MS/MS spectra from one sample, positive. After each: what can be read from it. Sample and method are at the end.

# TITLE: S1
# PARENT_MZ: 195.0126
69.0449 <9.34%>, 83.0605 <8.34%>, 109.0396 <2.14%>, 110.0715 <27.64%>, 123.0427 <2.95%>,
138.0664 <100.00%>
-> No formula scored well. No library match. It comes off at 6.9 min.

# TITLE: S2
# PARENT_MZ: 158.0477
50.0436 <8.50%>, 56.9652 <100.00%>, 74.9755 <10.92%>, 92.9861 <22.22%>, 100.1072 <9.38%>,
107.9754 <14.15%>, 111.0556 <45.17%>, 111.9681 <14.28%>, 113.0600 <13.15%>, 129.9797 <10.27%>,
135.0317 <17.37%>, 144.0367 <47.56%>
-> No formula scored well. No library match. It comes off at 6.9 min.

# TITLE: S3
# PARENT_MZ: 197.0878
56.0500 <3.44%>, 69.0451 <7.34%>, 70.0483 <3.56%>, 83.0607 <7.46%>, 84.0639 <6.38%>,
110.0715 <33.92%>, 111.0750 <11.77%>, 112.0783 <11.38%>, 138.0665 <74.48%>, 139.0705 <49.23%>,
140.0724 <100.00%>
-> Small ions: 110.0715 C5H8N3+, 83.0607 C4H7N2+, 69.0451 C3H5N2+. No formula scored well. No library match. It comes off at 6.9 min.

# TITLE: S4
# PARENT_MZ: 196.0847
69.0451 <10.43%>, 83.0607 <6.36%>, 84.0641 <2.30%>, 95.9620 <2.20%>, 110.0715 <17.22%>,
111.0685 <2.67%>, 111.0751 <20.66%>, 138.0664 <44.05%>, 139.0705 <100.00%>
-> Small ions: 138.0664 C6H8N3O+, 110.0715 C5H8N3+, 83.0607 C4H7N2+, 69.0451 C3H5N2+. No formula scored well. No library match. It comes off at 6.9 min.

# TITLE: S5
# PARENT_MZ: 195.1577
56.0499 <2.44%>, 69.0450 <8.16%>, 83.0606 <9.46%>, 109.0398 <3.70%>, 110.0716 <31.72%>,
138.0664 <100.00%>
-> No formula scored well. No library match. It comes off at 7.0 min.

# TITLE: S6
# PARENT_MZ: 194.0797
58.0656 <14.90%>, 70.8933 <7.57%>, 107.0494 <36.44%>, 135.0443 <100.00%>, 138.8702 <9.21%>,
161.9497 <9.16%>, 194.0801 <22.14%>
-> Small ions: 107.0494 C7H7O+, 58.0656 C3H8N+. No formula scored well. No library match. It comes off at 7.0 min.

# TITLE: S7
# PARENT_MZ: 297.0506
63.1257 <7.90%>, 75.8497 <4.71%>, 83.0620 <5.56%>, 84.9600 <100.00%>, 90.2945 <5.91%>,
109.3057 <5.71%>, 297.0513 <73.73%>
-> Likely inorganic or metal-containing ion. A better scan would help confirm this. It comes off at 6.9 min.

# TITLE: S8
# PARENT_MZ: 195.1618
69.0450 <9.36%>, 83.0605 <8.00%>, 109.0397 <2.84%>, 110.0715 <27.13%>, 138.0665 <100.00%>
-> Small ions: 110.0715 C5H8N3+, 83.0605 C4H7N2+, 69.0450 C3H5N2+. No formula scored well. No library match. It comes off at 6.9 min.

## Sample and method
Source: Camellia sinensis
Acquired on: Thermo Q-Exactive Focus
Sample metadata: treatment: Liubao tea; time: 6 years storage; factory: Guangxi Zhuang Autonomous Region Wu Zhou Tea Factory; material: dark tea leaves
Project: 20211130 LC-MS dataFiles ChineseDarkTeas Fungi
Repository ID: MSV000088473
